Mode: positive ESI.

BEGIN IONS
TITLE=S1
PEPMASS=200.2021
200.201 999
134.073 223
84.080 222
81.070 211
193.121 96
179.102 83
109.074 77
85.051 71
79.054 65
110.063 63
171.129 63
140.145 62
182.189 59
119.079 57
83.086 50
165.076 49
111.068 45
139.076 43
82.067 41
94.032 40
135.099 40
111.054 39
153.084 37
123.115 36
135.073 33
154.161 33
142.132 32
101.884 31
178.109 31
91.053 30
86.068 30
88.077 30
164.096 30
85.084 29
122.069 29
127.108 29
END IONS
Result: Tentative composition C12H26NO+. tR 3.4 min.

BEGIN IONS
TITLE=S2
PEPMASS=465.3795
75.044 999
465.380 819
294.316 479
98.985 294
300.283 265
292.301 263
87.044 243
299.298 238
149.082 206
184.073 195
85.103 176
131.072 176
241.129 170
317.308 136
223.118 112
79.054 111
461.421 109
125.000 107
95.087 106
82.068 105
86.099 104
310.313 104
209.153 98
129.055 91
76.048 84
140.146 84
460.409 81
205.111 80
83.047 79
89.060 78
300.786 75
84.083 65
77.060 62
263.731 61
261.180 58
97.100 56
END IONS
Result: By mass alone: 97.100 C7H13+, 95.087 C7H11+, 89.060 C4H9O2+, 87.044 C4H7O2+, 77.060 C3H9O2+, 75.044 C3H7O2+. No formula scored well. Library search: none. tR 3.4 min.

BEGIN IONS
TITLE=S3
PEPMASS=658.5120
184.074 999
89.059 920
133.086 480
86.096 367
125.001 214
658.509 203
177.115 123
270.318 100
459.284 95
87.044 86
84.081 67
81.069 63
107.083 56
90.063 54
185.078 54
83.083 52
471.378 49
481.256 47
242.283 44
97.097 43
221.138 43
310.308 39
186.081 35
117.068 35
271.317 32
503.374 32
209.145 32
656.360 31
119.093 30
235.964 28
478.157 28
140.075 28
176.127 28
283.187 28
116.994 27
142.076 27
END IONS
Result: By mass alone: 89.059 C4H9O2+, 87.044 C4H7O2+, 86.096 C5H12N+, 84.081 C5H10N+. Commonly read as 89.059 (polyethylene glycol unit), though other structures fit. No formula scored well. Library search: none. tR 3.5 min.

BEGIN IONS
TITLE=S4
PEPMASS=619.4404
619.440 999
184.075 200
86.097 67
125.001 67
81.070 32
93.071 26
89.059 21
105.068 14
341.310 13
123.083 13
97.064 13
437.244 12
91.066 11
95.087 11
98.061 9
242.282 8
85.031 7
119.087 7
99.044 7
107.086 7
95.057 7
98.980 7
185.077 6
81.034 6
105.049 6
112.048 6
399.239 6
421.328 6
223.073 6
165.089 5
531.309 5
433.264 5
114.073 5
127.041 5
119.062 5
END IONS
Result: By mass alone: 95.087 C7H11+, 93.071 C7H9+, 89.059 C4H9O2+, 86.097 C5H12N+. No formula scored well. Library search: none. tR 3.5 min.

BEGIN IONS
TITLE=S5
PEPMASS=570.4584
89.060 999 C4H9O2+
133.087 386 C6H13O3+
570.456 262 precursor
371.229 198 C16H35O9+ loss of C13H29N
177.113 139 C8H17O4+
184.075 134
98.987 101
327.205 86 C14H31O8+
91.054 82 C7H7+
81.068 62
117.074 59
95.084 59
283.180 50
119.086 48 C9H11+
87.045 48 C4H7O2+
79.054 47 C6H7+
105.073 47
88.041 45
84.081 44
169.032 43
372.234 42
85.099 40
95.050 40
124.998 39
241.017 39
98.070 35
114.070 35
123.059 35
110.071 34
145.083 34
191.176 34
385.270 34
135.102 32
553.442 30
96.052 29
205.080 29
END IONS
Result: Likely formula C29H60O9 ([M+NH4]+, ion C29H64NO9+). tR 3.5 min.
Chance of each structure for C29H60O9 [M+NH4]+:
  CCCCCCCCCCCC(C)OCCOCCOCCOCCOCCOCCOCCOCCO, p=0.33
  CCCCCCCCCCCCCOCCOCCOCCOCCOCCOCCOCCOCCO, p=0.11
  something else, p=0.56

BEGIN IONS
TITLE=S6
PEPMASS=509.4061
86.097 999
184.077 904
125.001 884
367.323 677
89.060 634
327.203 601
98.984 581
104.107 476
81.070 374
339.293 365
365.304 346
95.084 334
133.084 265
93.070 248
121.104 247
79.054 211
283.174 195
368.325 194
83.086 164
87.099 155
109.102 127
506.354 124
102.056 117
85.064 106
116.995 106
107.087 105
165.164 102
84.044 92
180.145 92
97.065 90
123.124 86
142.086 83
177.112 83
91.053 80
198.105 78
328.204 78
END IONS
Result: By mass alone: 109.102 C8H13+, 107.087 C8H11+, 104.107 C5H14NO+, 102.056 C4H8NO2+, 89.060 C4H9O2+, 86.097 C5H12N+, 83.086 C6H11+. Commonly read as 104.107 (choline), 89.060 (polyethylene glycol unit), 86.097 (leucine or isoleucine immonium), though other structures fit. No formula scored well. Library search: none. tR 3.5 min.

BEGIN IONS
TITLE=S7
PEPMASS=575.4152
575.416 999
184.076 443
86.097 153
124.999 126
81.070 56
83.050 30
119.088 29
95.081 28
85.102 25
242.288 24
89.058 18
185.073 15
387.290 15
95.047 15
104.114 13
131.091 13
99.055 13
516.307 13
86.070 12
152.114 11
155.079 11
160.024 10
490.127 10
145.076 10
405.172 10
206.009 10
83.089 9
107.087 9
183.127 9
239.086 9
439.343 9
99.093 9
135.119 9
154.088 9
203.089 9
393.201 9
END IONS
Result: By mass alone: 86.097 C5H12N+, 85.102 C6H13+. No formula scored well. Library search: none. tR 3.5 min.

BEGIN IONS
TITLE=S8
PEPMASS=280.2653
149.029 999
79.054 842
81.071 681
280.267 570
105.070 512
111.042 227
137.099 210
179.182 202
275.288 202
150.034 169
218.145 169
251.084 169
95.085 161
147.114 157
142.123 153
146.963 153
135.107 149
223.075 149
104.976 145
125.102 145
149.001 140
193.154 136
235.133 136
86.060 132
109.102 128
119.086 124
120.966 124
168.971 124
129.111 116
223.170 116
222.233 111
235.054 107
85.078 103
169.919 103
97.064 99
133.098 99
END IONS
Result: Composition C18H34NO+; not identified further. This scan alone may not settle the call. Much of the strong signal is not assigned to this ion. tR 3.5 min.

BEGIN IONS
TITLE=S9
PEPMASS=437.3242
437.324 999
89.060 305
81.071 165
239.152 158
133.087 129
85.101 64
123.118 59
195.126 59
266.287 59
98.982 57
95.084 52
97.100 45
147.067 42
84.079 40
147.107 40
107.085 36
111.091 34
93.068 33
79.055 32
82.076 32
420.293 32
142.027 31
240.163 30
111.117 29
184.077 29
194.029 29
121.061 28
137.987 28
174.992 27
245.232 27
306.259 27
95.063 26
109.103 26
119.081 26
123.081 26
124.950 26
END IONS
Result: By mass alone: 123.118 C9H15+, 111.117 C8H15+, 109.103 C8H13+, 97.100 C7H13+, 89.060 C4H9O2+, 85.101 C6H13+, 84.079 C5H10N+, 81.071 C6H9+, 79.055 C6H7+. Commonly read as 89.060 (polyethylene glycol unit), though other structures fit. No formula scored well. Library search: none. tR 3.6 min.

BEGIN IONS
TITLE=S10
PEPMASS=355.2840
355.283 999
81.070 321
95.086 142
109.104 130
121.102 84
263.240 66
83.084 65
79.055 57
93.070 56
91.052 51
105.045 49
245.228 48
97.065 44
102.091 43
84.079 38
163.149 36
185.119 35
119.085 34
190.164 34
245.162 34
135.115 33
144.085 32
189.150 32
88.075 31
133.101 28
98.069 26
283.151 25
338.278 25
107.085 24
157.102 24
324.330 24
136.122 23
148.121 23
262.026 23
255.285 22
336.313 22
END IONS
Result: By mass alone: 163.149 C12H19+, 121.102 C9H13+, 93.070 C7H9+, 88.075 C4H10NO+, 79.055 C6H7+. No formula scored well. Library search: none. tR 3.6 min.

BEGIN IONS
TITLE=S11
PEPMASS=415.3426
413.324 999
95.086 600 C7H11+
81.070 353 C6H9+
79.055 184 C6H7+
119.085 177 C9H11+
109.100 173 C8H13+
75.044 134 C3H7O2+
322.355 115
91.053 96 C7H7+
133.074 91
84.081 88
121.100 85 C9H13+
93.070 82 C7H9+
117.067 81
109.067 76
310.345 74
97.101 72 C7H13+
108.094 71
378.415 58
131.084 48 C10H11+
98.983 46
105.066 43
77.008 36
137.130 35
243.041 35
287.233 35
116.971 34
265.271 34
396.424 34
138.104 34
111.087 32
118.091 31
124.997 31
161.137 31
269.208 31
398.334 31
END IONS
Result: Tentative composition C24H47O5+. The call may need more than this one scan. tR 3.6 min.

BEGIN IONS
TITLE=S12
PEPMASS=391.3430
75.044 999 C3H7O2+
87.044 211 C4H7O2+
391.343 127 precursor
83.051 121 C5H7O+
131.069 117 C6H11O3+
89.058 101
95.086 100 C7H11+
85.102 99 C6H13+
149.082 97 C6H13O4+
167.093 89 C6H15O5+
81.070 69 C6H9+
299.295 66 C19H39O2+ loss of C3H8O3
133.088 63
97.103 61 C7H13+
195.119 58
76.051 57
93.056 51 C3H9O3+
373.333 46 C22H45O4+ loss of H2O
83.085 45 C6H11+
105.053 40
151.949 36
205.196 33
158.020 33
232.077 32
239.103 31
127.076 30
187.111 30
101.059 29
91.055 28
94.072 28
93.075 27
119.068 27
149.011 27
168.093 26
129.071 26
165.090 26
END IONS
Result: [M+H]+ of C22H46O5; a weak lead is 3-(3-hexadecoxy-2-hydroxypropoxy)propane-1,2-diol, CCCCCCCCCCCCCCCCOCC(O)COCC(O)CO or something close to it. tR 3.6 min.
Chance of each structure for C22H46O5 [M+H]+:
  3-(3-hexadecoxy-2-hydroxypropoxy)propane-1,2-diol, CCCCCCCCCCCCCCCCOCC(O)COCC(O)CO, p=0.28
  CC(C)CCCC(C)CCCC(C)CCCOCC(O)COCC(O)CO, p=0.18
  something else, p=0.54

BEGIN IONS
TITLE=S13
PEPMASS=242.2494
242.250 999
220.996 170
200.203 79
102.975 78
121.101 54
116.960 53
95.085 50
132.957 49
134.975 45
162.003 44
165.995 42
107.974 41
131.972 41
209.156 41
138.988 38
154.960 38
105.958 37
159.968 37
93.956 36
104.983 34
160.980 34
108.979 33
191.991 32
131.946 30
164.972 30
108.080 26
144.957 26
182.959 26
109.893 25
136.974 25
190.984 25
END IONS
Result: Tentative composition C15H32NO+. This scan alone may not settle the call. tR 3.6 min.

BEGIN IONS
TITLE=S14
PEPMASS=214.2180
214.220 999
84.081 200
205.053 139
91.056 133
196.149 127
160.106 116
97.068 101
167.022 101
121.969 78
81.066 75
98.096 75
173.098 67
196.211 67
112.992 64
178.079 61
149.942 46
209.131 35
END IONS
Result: By mass alone: 98.096 C6H12N+, 84.081 C5H10N+. Commonly read as 84.081 (lysine or pipecolate immonium), though other structures fit. No formula scored well. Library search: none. tR 3.6 min.

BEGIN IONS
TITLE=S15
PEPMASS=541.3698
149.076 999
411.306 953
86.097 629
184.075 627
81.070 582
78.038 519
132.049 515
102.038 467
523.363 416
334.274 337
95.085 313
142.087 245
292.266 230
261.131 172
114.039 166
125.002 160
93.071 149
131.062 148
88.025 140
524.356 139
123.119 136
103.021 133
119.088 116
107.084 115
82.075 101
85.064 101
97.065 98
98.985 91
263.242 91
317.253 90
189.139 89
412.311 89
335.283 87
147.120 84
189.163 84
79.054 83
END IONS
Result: Losses from the precursor: H2O to 523.363. By mass alone: 123.119 C9H15+, 93.071 C7H9+, 86.097 C5H12N+. Formula candidates: C29H53N2O5S+ 0.18. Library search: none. tR 3.6 min.

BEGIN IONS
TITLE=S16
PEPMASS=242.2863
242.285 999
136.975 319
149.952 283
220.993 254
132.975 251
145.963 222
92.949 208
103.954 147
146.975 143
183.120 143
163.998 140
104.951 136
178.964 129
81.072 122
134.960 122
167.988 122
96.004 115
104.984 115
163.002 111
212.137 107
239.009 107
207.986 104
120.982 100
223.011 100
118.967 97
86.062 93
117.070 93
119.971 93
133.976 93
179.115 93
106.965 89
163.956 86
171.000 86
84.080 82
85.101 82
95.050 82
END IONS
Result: Tentative composition C16H36N+. This scan alone may not settle the call. tR 3.7 min.

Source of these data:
Species: Mus musculus
MS platform: maXis
Study: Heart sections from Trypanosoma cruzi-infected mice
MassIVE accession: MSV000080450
